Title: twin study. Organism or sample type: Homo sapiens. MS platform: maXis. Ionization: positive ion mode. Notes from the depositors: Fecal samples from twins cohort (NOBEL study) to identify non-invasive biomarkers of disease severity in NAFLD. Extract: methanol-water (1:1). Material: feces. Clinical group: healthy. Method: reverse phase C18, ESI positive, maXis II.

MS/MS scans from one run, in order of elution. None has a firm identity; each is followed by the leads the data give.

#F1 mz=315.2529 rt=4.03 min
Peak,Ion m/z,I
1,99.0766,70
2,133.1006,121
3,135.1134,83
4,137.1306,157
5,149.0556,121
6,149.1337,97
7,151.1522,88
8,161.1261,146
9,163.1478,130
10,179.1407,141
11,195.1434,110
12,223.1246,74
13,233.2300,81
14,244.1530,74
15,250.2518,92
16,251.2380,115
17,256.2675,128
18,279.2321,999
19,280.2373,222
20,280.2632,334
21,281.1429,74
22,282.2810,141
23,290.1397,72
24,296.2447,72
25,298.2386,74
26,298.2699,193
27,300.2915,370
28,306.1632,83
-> Ion formula probably C18H35O4+. Much of the strong signal is not assigned to this ion.

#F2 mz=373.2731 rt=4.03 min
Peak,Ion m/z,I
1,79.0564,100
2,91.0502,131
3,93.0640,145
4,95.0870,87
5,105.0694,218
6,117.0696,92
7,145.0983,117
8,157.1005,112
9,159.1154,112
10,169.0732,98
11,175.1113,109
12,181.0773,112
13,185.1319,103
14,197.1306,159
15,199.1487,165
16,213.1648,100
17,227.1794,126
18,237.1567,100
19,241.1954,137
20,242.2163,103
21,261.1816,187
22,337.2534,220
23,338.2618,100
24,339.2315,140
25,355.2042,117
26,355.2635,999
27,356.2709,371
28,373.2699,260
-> The ion is C24H37O3+.

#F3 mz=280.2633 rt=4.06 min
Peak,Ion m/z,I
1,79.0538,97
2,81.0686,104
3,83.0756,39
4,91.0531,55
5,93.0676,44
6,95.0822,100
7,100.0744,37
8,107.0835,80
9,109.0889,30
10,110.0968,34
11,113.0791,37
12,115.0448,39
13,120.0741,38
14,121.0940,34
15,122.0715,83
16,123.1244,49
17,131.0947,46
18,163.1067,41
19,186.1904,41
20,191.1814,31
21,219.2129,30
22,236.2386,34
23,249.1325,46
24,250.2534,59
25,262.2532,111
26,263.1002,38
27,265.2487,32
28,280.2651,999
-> Small ions: 79.0538 C6H7+.

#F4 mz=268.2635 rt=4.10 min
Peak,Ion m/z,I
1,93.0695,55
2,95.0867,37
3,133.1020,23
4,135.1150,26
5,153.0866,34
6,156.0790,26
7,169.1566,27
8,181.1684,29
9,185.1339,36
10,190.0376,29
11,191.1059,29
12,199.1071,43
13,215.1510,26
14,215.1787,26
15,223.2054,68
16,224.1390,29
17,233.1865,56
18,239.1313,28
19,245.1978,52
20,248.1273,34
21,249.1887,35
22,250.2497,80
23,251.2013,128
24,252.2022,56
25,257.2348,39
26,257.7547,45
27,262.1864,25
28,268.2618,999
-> Ion formula probably C17H34NO+.

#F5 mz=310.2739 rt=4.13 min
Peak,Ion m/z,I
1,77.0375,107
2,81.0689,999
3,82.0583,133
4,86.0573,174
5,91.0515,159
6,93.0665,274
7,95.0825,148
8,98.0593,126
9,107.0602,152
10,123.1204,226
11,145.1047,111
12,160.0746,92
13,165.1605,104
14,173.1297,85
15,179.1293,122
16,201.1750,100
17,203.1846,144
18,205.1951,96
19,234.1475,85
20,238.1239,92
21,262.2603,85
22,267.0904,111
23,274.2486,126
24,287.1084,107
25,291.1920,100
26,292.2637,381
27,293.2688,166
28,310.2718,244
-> The ion is C19H36NO2+.

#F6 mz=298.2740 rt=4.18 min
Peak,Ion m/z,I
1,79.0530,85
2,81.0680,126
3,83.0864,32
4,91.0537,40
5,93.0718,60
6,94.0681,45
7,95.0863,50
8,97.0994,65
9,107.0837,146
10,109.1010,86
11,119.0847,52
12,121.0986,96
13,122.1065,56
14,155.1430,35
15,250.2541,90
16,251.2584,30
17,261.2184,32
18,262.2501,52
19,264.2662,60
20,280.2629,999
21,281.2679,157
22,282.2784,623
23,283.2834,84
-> C18H36NO2+; most likely C18H35NO2 as [M+H]+. No structure assigned.

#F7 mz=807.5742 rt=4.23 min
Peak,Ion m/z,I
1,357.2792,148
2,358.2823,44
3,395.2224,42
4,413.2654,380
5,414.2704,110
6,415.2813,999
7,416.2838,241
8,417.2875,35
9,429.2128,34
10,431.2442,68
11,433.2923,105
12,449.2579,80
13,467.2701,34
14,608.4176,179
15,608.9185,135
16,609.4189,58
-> The ion is C48H80NaO8+. A better scan would help confirm this. Confidence 0.95.

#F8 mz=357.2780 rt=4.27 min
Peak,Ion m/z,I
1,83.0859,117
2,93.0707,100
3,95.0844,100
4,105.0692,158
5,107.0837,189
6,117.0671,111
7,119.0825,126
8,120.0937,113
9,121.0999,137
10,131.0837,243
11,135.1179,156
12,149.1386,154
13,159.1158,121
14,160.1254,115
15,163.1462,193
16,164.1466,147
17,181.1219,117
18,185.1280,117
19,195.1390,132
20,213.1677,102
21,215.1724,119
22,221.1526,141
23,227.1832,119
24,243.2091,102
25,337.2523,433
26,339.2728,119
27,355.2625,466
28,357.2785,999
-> Ion formula probably C24H37O2+.

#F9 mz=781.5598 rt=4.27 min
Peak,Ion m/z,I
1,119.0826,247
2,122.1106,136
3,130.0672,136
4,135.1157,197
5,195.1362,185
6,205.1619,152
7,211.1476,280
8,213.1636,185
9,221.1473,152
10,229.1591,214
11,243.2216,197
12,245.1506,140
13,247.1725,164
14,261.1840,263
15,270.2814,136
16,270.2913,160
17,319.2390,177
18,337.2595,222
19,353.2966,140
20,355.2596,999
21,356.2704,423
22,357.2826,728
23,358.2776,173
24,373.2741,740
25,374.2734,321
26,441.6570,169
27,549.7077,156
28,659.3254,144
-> Ion formula probably C48H77O8+.

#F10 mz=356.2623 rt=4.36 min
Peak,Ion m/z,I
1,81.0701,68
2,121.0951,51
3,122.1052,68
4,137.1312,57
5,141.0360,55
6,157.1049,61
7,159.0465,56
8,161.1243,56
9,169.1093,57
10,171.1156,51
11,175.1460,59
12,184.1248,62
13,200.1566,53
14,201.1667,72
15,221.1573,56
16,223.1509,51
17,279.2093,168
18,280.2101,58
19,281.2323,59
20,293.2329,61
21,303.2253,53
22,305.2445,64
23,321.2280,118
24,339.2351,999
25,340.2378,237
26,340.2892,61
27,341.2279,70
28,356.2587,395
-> Ion formula probably C20H38NO2S+. A better scan would help confirm this.

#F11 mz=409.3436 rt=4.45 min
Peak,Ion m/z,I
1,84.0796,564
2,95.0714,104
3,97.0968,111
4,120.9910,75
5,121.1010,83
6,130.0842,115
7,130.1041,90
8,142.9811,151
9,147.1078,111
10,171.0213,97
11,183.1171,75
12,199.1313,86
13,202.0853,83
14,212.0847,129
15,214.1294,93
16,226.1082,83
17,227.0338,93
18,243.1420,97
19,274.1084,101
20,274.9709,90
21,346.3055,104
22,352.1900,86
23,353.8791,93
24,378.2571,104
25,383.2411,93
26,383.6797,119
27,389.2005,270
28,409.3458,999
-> Small ions: 121.1010 C9H13+, 84.0796 C5H10N+.

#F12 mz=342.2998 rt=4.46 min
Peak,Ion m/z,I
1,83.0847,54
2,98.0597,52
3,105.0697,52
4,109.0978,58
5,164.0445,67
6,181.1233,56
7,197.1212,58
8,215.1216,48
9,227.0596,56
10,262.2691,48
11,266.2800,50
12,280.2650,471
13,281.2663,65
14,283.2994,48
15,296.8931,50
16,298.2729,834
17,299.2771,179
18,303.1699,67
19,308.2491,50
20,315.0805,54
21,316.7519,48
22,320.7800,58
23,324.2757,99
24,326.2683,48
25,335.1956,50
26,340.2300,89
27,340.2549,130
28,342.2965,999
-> The ion is C20H40NO3+.

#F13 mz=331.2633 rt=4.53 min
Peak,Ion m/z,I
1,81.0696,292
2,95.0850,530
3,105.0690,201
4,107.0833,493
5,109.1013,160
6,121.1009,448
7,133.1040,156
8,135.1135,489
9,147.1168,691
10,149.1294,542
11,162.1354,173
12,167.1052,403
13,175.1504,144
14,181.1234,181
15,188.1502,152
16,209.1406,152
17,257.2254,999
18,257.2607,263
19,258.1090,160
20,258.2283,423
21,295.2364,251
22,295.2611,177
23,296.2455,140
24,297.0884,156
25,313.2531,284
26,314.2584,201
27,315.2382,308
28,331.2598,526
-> The ion is C22H35O2+. Much of the strong signal is not assigned to this ion.

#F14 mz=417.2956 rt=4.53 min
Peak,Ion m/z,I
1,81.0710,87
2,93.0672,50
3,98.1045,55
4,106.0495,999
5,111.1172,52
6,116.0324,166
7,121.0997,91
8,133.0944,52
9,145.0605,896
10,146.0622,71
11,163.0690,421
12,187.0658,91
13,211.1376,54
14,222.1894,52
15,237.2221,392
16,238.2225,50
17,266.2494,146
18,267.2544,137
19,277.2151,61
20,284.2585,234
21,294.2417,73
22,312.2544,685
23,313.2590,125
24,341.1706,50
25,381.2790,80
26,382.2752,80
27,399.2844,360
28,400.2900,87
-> C21H41N2O6+; most likely C21H40N2O6 as [M+H]+. No structure assigned. A better scan would help confirm this. Confidence 0.75.
Ranked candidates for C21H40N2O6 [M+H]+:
CCCCCCCCCCCCCC(O)CC(=O)NCC(=O)NC(CO)C(=O)O (in silico), p=0.09
CCCCCCCCCCCCCCC(O)C(=O)NCC(=O)NC(CO)C(=O)O (in silico), p=0.03
none of these, p=0.88

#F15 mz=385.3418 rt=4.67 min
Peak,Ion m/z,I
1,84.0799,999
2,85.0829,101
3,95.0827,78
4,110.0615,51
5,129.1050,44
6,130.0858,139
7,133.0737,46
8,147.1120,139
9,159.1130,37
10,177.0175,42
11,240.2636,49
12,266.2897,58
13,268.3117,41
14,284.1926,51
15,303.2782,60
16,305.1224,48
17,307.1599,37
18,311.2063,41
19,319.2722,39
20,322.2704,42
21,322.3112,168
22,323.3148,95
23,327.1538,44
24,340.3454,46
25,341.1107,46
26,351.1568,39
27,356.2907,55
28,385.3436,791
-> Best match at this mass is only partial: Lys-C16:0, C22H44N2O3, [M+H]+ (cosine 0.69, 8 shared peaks). Ranked ion formulas (unconfirmed): C22H45N2O3+, score 0.55. If right, neutral C22H44N2O3, [M+H]+. Small ions: 147.1120 C6H15N2O2+, 130.0858 C6H12NO2+, 84.0799 C5H10N+.
